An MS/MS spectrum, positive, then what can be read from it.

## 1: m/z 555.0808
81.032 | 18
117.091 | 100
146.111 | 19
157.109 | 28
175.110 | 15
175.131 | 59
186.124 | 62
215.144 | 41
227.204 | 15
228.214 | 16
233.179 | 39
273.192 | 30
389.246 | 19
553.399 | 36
Fragments with one fitting formula: 117.091 C6H13O2+. RT 529 s.

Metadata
Sample origin: Homo sapiens
MS platform: maXis impact HD
Run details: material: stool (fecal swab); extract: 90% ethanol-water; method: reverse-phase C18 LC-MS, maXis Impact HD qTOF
Title: American Gut Phase 1 - Metabolomics
